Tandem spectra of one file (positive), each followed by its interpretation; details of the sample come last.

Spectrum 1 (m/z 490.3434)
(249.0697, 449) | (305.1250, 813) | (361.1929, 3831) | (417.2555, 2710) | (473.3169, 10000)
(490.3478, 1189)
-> Best ion formula, uncertain: C29H49NO3P+. (p = 0.64). RT 280 s.
Fragment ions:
- 490.3478 = C29H49NO3P+ (precursor)
- 473.3169 = C29H46O3P+ loss of NH3
- 417.2555 = C25H38O3P+ loss of C4H11N
- 361.1929 = C21H30O3P+
Candidates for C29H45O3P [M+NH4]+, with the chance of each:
- bis(2,4-ditert-butylphenyl) methyl phosphite, COP(Oc1ccc(C(C)(C)C)cc1C(C)(C)C)Oc1ccc(C(C)(C)C)cc1C(C)(C)C (0.30)
- CC(C)(C)c1ccc(OP(C)(=O)Oc2ccc(C(C)(C)C)cc2C(C)(C)C)c(C(C)(C)C)c1 (0.11)
- none of these (0.59)

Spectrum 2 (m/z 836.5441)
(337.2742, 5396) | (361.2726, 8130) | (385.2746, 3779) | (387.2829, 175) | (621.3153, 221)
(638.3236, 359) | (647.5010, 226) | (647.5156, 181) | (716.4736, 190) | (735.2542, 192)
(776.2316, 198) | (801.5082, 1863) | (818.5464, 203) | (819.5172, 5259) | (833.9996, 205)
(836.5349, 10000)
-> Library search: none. No confident formula. Precursor loses NH3 to 819.5172, H2O + NH3 to 801.5082. RT 279 s.

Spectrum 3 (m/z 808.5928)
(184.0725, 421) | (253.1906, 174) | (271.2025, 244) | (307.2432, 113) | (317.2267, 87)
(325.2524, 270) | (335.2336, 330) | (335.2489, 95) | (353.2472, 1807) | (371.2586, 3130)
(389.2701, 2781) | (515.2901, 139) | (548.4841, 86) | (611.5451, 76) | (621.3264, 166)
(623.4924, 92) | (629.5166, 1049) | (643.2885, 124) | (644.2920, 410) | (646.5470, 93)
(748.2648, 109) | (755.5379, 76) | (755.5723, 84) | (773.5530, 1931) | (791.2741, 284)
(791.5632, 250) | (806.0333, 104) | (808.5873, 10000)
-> Best ion formula, uncertain: C46H82NO10+. (p = 0.80). RT 282 s.
Fragment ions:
- 808.5873 = C46H82NO10+ (precursor)
- 791.5632 = C46H79O10+ loss of NH3
- 773.5530 = C46H77O9+ loss of H2O + NH3
- 371.2586 = C24H35O3+
- 353.2472 = C24H33O2+
- 325.2524 = C23H33O+
- 184.0725 = C9H12O4+•

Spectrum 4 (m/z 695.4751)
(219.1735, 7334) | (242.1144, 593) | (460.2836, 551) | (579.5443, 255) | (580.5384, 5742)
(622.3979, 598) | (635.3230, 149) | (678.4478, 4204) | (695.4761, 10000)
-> Best ion formula, uncertain: C40H63N4O6+. (p = 0.67). RT 243 s.
Fragment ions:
- 695.4761 = C40H63N4O6+ (precursor)
- 678.4478 = C40H60N3O6+ loss of NH3
- 460.2836 = C30H38NO3+
- 219.1735 = C15H23O+

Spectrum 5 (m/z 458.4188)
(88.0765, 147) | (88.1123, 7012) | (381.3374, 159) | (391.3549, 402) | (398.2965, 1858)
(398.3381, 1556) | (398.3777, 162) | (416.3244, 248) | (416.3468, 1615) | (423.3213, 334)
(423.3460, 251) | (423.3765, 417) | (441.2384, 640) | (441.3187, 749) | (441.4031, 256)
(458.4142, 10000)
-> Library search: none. Ranked ion formulas (unconfirmed): C27H56NO4+, score 0.52. Low-mass fragments fit 88.1123 C5H14N+. RT 253 s.

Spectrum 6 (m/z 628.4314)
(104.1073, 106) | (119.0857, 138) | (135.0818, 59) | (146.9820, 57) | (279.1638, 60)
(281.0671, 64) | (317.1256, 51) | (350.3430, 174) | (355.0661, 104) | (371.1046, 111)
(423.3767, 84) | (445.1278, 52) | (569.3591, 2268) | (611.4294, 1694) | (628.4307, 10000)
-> Likely the lipid LPC 24:1 (C32H64NO7P, [M+Na]+). (p = 0.79). RT 267 s.
Fragment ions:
- 628.4307 = C32H64NNaO7P+ (precursor)
- 569.3591 = C29H55NaO7P+ loss of C3H9N
- 350.3430 = C23H44NO+
- 119.0857 = C9H11+
- 104.1073 = C5H14NO+

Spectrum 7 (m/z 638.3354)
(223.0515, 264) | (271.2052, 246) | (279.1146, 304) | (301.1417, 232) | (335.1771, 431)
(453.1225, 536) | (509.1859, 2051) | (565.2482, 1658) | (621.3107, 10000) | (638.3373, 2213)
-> Best ion formula, uncertain: C33H54NO7P2+. (p = 0.59). RT 275 s.
Fragment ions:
- 638.3373 = C33H54NO7P2+ (precursor)
- 621.3107 = C33H51O7P2+ loss of NH3
- 565.2482 = C29H43O7P2+ loss of C4H11N
- 509.1859 = C25H35O7P2+
- 453.1225 = C21H27O7P2+
Candidates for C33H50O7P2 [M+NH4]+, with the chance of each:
- CC(C)(C)c1ccc(OP2OCC3(CO2)COP(=O)(Oc2ccc(C(C)(C)C)cc2C(C)(C)C)OC3)c(C(C)(C)C)c1 (0.39)
- none of these (0.61)

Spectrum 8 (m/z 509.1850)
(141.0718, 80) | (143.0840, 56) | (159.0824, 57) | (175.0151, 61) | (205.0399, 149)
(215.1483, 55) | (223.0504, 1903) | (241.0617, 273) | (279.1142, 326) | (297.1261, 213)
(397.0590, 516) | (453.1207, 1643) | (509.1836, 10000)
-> Likely metal adduct ion. (p = 0.66). RT 283 s.

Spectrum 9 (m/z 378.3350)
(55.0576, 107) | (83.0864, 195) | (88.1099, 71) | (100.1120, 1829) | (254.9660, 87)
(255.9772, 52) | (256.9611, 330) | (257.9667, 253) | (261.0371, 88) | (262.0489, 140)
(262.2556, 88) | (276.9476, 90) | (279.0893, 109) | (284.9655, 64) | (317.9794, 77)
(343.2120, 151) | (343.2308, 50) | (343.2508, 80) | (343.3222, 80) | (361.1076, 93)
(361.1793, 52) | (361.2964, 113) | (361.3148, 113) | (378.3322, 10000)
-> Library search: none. Ranked ion formulas (unconfirmed): C24H44NO2+, score 0.12. Low-mass fragments fit 100.1120 C6H14N+, 83.0864 C6H11+. RT 258 s.

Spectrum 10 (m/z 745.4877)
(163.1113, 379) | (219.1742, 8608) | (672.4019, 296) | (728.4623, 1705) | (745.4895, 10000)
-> Tentatively CC(C)(C)c1cc(Cn2c(=O)n(Cc3cc(C(C)(C)C)c(O)c(C(C)(C)C)c3)c(=O)n(Cc3cc(C(C)(C)C)c(O)c(C(C)(C)C)c3)c2=O)ccc1O (C44H61N3O6, [M+NH4]+). Likely class: Benzene and substituted derivatives. (p = 0.67). RT 254 s.
Fragment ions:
- 745.4895 = C44H65N4O6+ (precursor)
- 728.4623 = C44H62N3O6+ loss of NH3
- 219.1742 = C15H23O+
- 163.1113 = C11H15O+
Candidates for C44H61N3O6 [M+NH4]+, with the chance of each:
- CC(C)(C)c1cc(Cn2c(=O)n(Cc3cc(C(C)(C)C)c(O)c(C(C)(C)C)c3)c(=O)n(Cc3cc(C(C)(C)C)c(O)c(C(C)(C)C)c3)c2=O)ccc1O (0.67)
- none of these (0.33)

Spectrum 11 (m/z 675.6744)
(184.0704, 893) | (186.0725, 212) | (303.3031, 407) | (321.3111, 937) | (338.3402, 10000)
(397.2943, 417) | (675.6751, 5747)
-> Best ion formula, uncertain: C44H87N2O2+. This scan alone may not settle the call. (p = 0.87). RT 277 s.
Fragment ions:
- 675.6751 = C44H87N2O2+ (precursor)
- 338.3402 = C22H44NO+
- 303.3031 = C22H39+

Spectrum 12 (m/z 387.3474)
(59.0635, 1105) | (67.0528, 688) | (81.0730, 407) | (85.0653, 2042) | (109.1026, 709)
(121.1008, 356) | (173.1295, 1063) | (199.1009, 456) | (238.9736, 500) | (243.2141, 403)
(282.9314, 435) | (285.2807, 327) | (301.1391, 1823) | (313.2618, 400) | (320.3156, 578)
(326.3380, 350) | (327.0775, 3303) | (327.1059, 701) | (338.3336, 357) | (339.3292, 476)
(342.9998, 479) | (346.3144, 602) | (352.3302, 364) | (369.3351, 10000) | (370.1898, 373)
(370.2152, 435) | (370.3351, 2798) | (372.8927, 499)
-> C23H47O4+; most likely C23H46O4 as [M+H]+. No structure assigned. (p = 0.76). RT 246 s.
Fragment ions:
- 369.3351 = C23H45O3+ loss of H2O
- 85.0653 = C5H9O+

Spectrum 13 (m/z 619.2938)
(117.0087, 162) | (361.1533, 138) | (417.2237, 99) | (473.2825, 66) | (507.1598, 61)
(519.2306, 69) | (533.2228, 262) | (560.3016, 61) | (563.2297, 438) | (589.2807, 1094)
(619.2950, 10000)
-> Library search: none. No confident formula. Precursor loses CH2O to 589.2807, C4H8 to 563.2297. RT 261 s.

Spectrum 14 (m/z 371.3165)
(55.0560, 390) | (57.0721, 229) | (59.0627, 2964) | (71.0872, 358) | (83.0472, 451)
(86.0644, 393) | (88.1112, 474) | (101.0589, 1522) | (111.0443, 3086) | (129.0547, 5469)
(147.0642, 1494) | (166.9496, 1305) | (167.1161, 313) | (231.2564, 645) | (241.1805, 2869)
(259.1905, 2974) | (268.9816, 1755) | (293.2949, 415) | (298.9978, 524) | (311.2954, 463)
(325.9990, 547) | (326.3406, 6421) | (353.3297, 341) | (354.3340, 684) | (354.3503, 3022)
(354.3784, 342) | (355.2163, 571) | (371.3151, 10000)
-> C22H43O4+; most likely C22H42O4 as [M+H]+. No structure assigned. Likely class: Fatty Acyls. (p = 0.95). RT 245 s.
Fragment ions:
- 371.3151 = C22H43O4+ (precursor)
- 311.2954 = C20H39O2+ loss of C2H4O2
- 259.1905 = C14H27O4+
- 241.1805 = C14H25O3+
- 147.0642 = C6H11O4+
- 129.0547 = C6H9O3+
- 111.0443 = C6H7O2+
- 101.0589 = C5H9O2+
Candidates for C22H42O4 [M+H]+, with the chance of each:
- Di(2-ethylhexyl) adipate, CCCCC(CC)COC(=O)CCCCC(=O)OCC(CC)CCCC (0.30)
- Dioctyl adipate, CCCCCCCCOC(=O)CCCCC(=O)OCCCCCCCC (0.11)
- none of these (0.59)

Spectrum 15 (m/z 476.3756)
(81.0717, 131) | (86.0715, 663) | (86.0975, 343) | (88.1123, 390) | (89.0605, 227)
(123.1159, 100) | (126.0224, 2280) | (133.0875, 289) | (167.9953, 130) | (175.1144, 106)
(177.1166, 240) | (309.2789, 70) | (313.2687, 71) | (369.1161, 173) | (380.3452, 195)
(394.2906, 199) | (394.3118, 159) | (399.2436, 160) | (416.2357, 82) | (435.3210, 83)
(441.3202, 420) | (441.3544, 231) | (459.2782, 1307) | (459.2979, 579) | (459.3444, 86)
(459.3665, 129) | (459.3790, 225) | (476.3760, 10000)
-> [M+H]+ of C26H53NO4S; probably N-tetracosanoyl-taurine, CCCCCCCCCCCCCCCCCCCCCCCC(=O)NCCS(=O)(=O)O or a near isomer. RT 255 s.

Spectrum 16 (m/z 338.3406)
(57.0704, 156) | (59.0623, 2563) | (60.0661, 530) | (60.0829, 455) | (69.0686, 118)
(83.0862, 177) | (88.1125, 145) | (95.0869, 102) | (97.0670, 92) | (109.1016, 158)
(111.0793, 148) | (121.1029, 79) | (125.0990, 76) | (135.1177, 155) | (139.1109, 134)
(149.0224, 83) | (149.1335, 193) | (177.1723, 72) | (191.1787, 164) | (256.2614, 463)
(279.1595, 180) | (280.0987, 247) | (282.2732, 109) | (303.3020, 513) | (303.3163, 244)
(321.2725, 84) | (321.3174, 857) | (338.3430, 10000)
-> The ion is C22H44NO+. This scan alone may not settle the call. RT 245 s.

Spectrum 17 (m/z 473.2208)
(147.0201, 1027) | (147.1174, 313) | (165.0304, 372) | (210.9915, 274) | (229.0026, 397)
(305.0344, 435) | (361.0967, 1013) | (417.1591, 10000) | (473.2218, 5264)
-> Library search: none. Ranked ion formulas (unconfirmed): C23H39O6P2+, score 0.27. Precursor loses C4H8 to 417.1591. RT 274 s.

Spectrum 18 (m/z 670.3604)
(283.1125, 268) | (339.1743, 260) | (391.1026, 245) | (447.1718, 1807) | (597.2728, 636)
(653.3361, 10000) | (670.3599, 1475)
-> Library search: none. Ranked ion formulas (unconfirmed): C41H47F3N3O2+, score 0.10. Precursor loses NH3 to 653.3361. RT 263 s.

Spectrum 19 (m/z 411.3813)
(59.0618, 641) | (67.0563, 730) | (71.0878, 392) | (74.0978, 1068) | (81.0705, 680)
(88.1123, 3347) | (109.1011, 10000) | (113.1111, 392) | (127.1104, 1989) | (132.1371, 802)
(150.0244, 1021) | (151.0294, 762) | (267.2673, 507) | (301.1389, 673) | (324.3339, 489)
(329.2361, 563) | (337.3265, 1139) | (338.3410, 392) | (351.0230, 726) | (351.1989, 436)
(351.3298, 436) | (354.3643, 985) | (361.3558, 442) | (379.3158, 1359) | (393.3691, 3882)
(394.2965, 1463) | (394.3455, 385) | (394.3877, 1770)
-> Best ion formula, uncertain: C26H51O3+. This scan alone may not settle the call. RT 271 s.

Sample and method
Sample metadata: run type: pooled QC
Data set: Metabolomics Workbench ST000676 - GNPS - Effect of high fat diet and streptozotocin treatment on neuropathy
